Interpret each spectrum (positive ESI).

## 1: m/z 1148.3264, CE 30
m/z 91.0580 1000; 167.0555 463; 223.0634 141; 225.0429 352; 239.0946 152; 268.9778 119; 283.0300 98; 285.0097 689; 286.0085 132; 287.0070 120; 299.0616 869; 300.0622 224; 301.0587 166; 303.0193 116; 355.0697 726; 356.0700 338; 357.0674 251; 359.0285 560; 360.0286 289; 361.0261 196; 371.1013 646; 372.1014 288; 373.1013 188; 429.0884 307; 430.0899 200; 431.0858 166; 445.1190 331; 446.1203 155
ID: Likely siloxane background ion. Estimated probability 0.95.

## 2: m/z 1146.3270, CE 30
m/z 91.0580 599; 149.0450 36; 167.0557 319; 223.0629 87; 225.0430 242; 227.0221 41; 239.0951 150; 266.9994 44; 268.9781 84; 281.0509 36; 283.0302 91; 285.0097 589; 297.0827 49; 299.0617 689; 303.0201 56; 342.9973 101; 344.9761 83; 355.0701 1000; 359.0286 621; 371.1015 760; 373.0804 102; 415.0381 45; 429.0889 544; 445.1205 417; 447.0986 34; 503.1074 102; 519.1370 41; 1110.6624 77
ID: Likely siloxane background ion. Estimated probability 0.95.

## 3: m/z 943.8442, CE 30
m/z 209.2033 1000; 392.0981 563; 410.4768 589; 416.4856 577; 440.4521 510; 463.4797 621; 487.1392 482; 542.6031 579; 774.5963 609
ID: Composition C59H111N2O6+; not identified further. This ion alone may not settle the call. Some main peaks are unassigned, so the spectrum may be mixed.

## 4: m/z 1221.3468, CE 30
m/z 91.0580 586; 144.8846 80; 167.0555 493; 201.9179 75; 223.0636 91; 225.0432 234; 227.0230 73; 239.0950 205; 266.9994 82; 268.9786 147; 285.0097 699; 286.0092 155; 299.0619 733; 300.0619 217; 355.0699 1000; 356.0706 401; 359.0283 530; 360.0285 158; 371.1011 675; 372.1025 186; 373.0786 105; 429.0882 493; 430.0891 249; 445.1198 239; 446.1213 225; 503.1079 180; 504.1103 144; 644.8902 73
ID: Likely siloxane background ion. Estimated probability 0.95.

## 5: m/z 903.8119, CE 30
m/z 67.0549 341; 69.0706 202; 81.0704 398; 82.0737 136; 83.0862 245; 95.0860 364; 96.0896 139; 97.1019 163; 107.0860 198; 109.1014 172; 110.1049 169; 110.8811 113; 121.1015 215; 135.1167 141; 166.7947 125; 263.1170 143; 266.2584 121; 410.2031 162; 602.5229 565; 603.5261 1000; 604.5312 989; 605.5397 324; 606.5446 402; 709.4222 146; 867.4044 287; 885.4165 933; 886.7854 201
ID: Small ions: 121.1015 C9H13+, 109.1014 C8H13+, 107.0860 C8H11+, 97.1019 C7H13+, 95.0860 C7H11+, 83.0862 C6H11+, 81.0704 C6H9+, 67.0549 C5H7+.

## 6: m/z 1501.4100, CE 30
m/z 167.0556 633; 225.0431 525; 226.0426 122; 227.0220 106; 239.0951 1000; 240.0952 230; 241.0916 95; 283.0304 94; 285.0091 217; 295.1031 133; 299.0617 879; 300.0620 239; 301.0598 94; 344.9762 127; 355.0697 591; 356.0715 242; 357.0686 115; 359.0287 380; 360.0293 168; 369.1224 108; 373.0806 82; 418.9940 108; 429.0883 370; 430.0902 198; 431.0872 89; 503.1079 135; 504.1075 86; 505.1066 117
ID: Likely siloxane background ion. Estimated probability 0.95.

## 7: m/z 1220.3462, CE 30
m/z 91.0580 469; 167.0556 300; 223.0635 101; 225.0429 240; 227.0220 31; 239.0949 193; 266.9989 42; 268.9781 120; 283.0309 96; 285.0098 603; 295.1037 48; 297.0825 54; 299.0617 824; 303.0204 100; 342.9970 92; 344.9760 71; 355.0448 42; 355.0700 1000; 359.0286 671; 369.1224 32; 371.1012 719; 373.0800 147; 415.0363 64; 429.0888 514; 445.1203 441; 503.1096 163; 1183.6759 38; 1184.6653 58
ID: Likely siloxane background ion. Estimated probability 0.95.

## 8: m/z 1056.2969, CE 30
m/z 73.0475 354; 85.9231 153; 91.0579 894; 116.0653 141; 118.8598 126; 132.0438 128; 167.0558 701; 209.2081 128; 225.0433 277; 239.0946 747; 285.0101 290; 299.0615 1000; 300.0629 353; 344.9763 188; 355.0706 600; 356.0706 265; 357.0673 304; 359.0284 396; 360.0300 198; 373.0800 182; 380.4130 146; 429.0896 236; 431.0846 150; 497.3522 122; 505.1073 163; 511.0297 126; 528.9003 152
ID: Likely siloxane background ion. Estimated probability 0.95.

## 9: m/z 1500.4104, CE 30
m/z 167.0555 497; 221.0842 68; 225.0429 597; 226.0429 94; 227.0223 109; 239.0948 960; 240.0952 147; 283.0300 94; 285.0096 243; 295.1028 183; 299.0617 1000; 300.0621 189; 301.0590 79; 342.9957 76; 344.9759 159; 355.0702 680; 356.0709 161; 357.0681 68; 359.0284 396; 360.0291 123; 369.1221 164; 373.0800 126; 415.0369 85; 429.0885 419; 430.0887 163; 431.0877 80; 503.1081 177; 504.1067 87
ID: Likely siloxane background ion. Estimated probability 0.95.

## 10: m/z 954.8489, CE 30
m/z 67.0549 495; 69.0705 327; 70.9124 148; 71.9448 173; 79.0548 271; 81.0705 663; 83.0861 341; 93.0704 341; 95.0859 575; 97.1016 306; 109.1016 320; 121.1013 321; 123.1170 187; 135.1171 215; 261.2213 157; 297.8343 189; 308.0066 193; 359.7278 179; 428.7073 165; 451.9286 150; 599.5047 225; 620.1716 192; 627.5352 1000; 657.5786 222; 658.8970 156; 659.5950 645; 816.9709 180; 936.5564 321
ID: C61H112NO6+; most likely C61H108O6 as [M+NH4]+. No structure assigned. Class: Glycerolipids. Estimated probability 0.87.
Peaks: 627.5352 C41H71O4+; 599.5047 C39H67O4+; 261.2213 C18H29O+; 135.1171 C10H15+; 123.1170 C9H15+; 121.1013 C9H13+; 109.1016 C8H13+; 97.1016 C7H13+; 95.0859 C7H11+; 93.0704 C7H9+; 83.0861 C6H11+; 81.0705 C6H9+; 79.0548 C6H7+; 69.0705 C5H9+; 67.0549 C5H7+

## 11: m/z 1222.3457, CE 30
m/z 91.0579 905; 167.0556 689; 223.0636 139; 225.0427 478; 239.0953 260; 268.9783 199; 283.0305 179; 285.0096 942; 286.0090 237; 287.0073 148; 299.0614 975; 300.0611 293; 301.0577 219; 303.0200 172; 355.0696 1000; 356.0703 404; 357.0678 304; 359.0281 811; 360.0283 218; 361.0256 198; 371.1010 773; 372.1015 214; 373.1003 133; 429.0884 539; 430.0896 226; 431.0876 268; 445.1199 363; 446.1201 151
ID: Likely siloxane background ion. Estimated probability 0.95.
